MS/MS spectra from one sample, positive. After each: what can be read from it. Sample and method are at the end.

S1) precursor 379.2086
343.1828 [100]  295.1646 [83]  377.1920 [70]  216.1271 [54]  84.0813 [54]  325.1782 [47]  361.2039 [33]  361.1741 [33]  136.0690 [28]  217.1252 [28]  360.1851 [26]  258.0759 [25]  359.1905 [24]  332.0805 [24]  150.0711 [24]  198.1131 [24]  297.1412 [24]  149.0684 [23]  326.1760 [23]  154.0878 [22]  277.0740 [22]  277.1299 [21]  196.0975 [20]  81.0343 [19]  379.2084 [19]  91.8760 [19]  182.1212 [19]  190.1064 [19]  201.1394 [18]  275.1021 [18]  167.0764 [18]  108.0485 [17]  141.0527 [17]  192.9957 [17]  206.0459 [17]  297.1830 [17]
Tentative composition C16H31N2O8+. This scan alone may not settle the call. Retention 1.6 min.

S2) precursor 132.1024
86.0962 [100](C5H12N+ (loss of CH2O2))  84.9594 [38]  132.1025 [30](C6H14NO2+ (precursor))  87.1008 [21]  115.0393 [20]  80.0043 [13]  87.0436 [12](C4H7O2+ (loss of C2H7N))  113.9625 [6]  112.9885 [4]  114.0610 [4]
Tentatively Leucine, CC(C)CC(N)C(=O)O or a related isomer (C6H13NO2, [M+H]+). Class: Carboxylic acids and derivatives. This scan alone may not settle the call. Confidence 0.57. Retention 1.6 min.
Structure candidates for C6H13NO2 [M+H]+, most likely first: Leucine, CC(C)CC(N)C(=O)O, p=57%; Isoleucine, CCC(C)C(N)C(=O)O, p=5%; none of these, p=38%

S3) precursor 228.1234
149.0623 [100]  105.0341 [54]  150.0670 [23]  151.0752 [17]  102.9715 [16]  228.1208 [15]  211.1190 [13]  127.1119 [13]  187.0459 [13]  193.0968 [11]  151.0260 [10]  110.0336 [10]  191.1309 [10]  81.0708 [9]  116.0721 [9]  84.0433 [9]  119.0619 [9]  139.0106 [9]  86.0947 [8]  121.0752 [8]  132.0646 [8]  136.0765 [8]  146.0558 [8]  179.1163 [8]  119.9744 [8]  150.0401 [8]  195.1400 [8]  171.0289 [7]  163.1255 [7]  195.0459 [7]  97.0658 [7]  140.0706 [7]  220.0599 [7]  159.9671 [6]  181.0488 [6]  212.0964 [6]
Tentative composition C11H18NO4+. Some main peaks are unassigned, so the spectrum may be mixed. Retention 1.6 min.

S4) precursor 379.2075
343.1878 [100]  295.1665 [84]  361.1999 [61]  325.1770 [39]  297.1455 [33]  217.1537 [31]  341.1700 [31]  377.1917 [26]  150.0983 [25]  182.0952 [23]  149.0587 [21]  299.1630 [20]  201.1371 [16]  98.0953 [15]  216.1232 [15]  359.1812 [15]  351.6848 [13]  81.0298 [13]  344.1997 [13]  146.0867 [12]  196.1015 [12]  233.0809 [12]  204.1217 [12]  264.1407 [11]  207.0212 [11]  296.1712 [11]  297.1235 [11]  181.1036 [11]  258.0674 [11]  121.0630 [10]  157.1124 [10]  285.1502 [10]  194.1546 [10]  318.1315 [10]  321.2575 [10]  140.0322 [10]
Tentative composition C16H31N2O8+. This scan alone may not settle the call. Retention 1.7 min.

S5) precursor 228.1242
149.0601 [100](C9H9O2+ (loss of C2H9NO2))  105.0350 [39]  150.0646 [15]  77.0377 [13]  181.0459 [13]  134.0556 [11]  215.0612 [10]  171.1160 [10]  84.0444 [10](C4H6NO+)  154.0616 [9]  110.0615 [9]  165.1202 [8]  161.0749 [8]  116.9987 [8]  201.9380 [7]  155.0910 [7]  114.0946 [7]  128.0610 [7]  163.9638 [7]  119.9772 [7]  125.0955 [7](C8H13O+)  86.0940 [6]  161.0205 [6]  163.0852 [6]  131.0214 [6]  179.0281 [6]  197.0063 [6]  84.0811 [6](C5H10N+)  116.0785 [6]  211.1002 [6]  98.9694 [6]  119.0004 [6]  123.0542 [6]  123.0840 [5]  100.9310 [5]  109.1009 [5](C8H13+)
Tentative composition C11H18NO4+. Confidence 0.83. Retention 1.7 min.
Structure candidates for C11H14O4 [M+NH4]+, most likely first: 2-(2-Hydroxyethoxy)ethyl benzoate, O=C(OCCOCCO)c1ccccc1, p=30%; 2-(methoxymethoxy)ethyl benzoate, COCOCCOC(=O)c1ccccc1, p=3%; none of these, p=67%

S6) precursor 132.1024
86.0968 [100](C5H12N+ (loss of CH2O2))  132.1000 [21]  84.9627 [13]  115.9671 [10]  85.0631 [9]  115.0401 [8]  128.9850 [8]  95.0151 [8]  113.9662 [6]  103.0548 [5]
Tentatively Leucine, CC(C)CC(N)C(=O)O or a related isomer (C6H13NO2, [M+H]+). Class: Carboxylic acids and derivatives. This scan alone may not settle the call. Confidence 0.57. Retention 1.7 min.
Structure candidates for C6H13NO2 [M+H]+, most likely first: Leucine, CC(C)CC(N)C(=O)O, p=57%; Isoleucine, CCC(C)C(N)C(=O)O, p=5%; none of these, p=38%

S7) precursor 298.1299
280.1194 [100](C14H18NO5+ (loss of H2O))  234.1150 [45]  262.1084 [39](C14H16NO4+ (loss of 2 H2O))  120.0810 [20](C8H10N+)  281.1228 [17]  166.0880 [11]  132.0795 [9]  252.1253 [9]  131.0568 [7]  235.1166 [6]  130.0645 [6](C9H8N+)  144.0813 [5](C10H10N+)  87.0318 [5]  156.0801 [4]  103.0554 [4]  216.1026 [4]  263.1135 [4]  105.0696 [4]  174.0958 [3]  167.0917 [3]  168.0813 [3]  91.0525 [3]  296.0977 [3]  244.0994 [3]  170.0963 [3]  198.0933 [3]  162.0902 [3]  117.0725 [2]  149.0623 [2]  178.0917 [2]  298.1267 [2](C14H20NO6+ (precursor))  282.1247 [2]  146.0633 [2]  153.0704 [2]  99.0442 [2]  143.0737 [2]
C14H20NO6+; most likely C14H19NO6 as [M+H]+. No structure assigned. Class: Carboxylic acids and derivatives. This scan alone may not settle the call. Confidence 0.92. Retention 1.7 min.
Structure candidates for C14H19NO6 [M+H]+, most likely first: O=C(O)C(Cc1ccccc1)NCC1(O)OCC(O)C1O, p=20%; O=C(O)C(Cc1ccccc1)NCC(=O)C(O)C(O)CO, p=9%; none of these, p=71%

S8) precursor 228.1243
149.0600 [100](C9H9O2+ (loss of C2H9NO2))  105.0341 [40](C7H5O+)  116.0705 [11](C5H10NO2+)  105.0593 [8]  125.0255 [8]  210.1483 [8]  110.9736 [7]  181.0541 [7]  181.1069 [7]  163.1217 [7]  99.0438 [7](C5H7O2+)  116.9852 [7]  149.0964 [7](C10H13O+ (loss of CH5NO3))  206.0494 [7]  211.0862 [7]  157.0257 [6]  218.1179 [6]  185.0322 [6]  198.9777 [6]  126.0899 [6]  161.0133 [6]  191.1432 [6]  79.0222 [6]  162.0338 [6]  178.0870 [5](C10H12NO2+ (loss of CH6O2))  123.0422 [5]  141.9548 [5]  110.0650 [5]  157.9902 [4]  160.9890 [4]  150.0609 [4]  186.9597 [4]  217.1643 [4]  210.0885 [4]  117.0565 [4]  156.1044 [4]
Tentative composition C11H18NO4+. Confidence 0.88. Retention 1.7 min.

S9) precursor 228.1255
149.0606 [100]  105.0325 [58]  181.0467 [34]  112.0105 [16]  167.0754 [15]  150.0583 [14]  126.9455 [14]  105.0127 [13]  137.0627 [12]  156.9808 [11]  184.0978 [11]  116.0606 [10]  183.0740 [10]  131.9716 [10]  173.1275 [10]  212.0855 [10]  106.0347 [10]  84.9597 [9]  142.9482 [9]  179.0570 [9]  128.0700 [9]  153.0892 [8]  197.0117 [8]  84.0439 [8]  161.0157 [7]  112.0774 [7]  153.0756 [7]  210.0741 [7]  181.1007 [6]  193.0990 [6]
Neutral losses: C3H9NO2 to 137.0627. No confident formula. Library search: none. Retention 1.7 min.

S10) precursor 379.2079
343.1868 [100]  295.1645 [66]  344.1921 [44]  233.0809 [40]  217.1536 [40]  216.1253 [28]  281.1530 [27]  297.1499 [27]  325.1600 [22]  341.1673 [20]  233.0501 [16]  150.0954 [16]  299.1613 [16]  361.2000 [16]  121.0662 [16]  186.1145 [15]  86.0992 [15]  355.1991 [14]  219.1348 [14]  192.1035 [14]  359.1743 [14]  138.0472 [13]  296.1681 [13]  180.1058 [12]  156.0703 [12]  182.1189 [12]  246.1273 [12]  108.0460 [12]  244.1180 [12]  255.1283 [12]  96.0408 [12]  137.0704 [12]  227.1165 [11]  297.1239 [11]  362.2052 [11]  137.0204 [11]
Tentative composition C16H31N2O8+. This scan alone may not settle the call. Retention 1.7 min.

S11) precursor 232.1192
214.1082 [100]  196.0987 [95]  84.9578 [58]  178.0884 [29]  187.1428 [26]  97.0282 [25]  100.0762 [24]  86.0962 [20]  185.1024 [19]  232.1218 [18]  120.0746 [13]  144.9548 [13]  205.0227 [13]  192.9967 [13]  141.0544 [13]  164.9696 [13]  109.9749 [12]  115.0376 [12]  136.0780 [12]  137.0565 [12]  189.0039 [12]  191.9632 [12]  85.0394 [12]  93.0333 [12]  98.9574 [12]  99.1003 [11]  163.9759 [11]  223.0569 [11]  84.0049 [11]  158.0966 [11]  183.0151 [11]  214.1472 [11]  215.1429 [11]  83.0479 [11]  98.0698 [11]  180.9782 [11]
Tentative composition C10H18NO5+. Some main peaks are unassigned, so the spectrum may be mixed. Retention 1.7 min.

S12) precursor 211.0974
149.0604 [100](C9H9O2+ (loss of C2H6O2))  105.0336 [47](C7H5O+ benzoyl)  148.0374 [12]  150.0634 [11]  89.0596 [5](C4H9O2+)  183.0142 [4]  123.0460 [4]  133.0336 [3]  194.0468 [3]  195.1176 [3]  165.0735 [3]  126.9760 [3]  147.1144 [3]  168.1570 [3]  144.9613 [3]  84.0823 [3]  95.0589 [3]  99.0442 [3]  134.0318 [3]  144.0746 [3]  126.0924 [2]  129.0208 [2]  138.9212 [2]  99.0306 [2]  120.9359 [2]  120.0819 [2]  149.0873 [2]  166.0533 [2]  131.0825 [2]  132.9029 [2]  145.9298 [2]  152.0388 [2]  182.0550 [2]  126.9985 [2]  200.9059 [2]  188.0010 [2]
Likely 2-(2-Hydroxyethoxy)ethyl benzoate, O=C(OCCOCCO)c1ccccc1 (C11H14O4, [M+H]+). Class: Benzene and substituted derivatives. This scan alone may not settle the call. Confidence 0.77. Retention 1.7 min.
Structure candidates for C11H14O4 [M+H]+, most likely first: 2-(2-Hydroxyethoxy)ethyl benzoate, O=C(OCCOCCO)c1ccccc1, p=77%; none of these, p=23%

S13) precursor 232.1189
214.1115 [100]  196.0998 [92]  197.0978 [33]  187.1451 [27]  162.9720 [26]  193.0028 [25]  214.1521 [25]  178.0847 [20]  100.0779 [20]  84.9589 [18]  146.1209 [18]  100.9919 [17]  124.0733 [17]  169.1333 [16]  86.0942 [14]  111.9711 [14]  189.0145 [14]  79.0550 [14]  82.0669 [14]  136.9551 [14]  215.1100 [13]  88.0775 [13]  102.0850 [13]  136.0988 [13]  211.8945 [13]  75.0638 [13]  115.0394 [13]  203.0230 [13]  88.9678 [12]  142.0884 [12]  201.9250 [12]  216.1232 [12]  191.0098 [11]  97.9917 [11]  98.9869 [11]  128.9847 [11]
Tentative composition C10H18NO5+. Some main peaks are unassigned, so the spectrum may be mixed. Retention 1.7 min.

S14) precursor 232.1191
214.1086 [100](C10H16NO4+ (loss of H2O))  196.0977 [70](C10H14NO3+ (loss of 2 H2O))  112.0770 [34](C6H10NO+)  214.1441 [22]  162.9689 [22]  163.0268 [18]  84.9606 [16]  128.9863 [16]  97.0293 [14](C5H5O2+)  125.9847 [13]  144.9552 [13]  129.1040 [12]  113.9636 [11]  165.0031 [11]  189.0595 [11]  190.9629 [11]  85.0281 [10](C4H5O2+)  145.0194 [10]  177.0624 [10]  112.9888 [10]  116.9653 [9]  132.0326 [9]  102.0543 [9](C4H8NO2+)  85.0198 [8]  82.0653 [8](C5H8N+)  130.0877 [8]  188.1130 [8]  216.1131 [8]  169.0352 [8]  170.1078 [8]  221.0413 [8]  157.0084 [7]  203.0248 [7]  85.9616 [7]  104.0534 [7]  114.0899 [7]
Tentative composition C10H18NO5+. Confidence 0.83. Retention 1.7 min.

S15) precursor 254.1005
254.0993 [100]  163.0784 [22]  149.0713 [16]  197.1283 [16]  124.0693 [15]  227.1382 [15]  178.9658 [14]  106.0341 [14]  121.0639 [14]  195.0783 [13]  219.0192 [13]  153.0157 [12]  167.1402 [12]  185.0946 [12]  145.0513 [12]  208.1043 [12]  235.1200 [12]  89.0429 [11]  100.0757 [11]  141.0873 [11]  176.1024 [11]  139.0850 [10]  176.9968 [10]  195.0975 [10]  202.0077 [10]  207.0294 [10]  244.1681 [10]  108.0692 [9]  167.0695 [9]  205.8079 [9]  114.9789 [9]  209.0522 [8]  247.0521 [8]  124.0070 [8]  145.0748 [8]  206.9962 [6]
Tentative composition C10H17NNaO5+. Another ion of the same compound would help confirm this. Retention 1.7 min.

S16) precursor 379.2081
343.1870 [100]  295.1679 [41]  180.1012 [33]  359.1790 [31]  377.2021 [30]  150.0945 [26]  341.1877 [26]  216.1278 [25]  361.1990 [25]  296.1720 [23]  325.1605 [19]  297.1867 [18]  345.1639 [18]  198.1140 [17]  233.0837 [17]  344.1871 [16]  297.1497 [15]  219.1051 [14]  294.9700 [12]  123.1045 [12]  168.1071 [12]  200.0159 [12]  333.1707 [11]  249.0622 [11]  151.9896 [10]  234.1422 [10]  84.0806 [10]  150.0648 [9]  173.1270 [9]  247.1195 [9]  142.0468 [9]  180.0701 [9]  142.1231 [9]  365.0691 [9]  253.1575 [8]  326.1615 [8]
Tentative composition C16H31N2O8+. Retention 1.7 min.

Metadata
Species: Homo sapiens
Acquired on: maXis
Recent antibiotic use: <1 month
Material: stool
Extract: ethanol extraction
Data set: CMI - UVA Fecal Metabolomics 10.11.2018
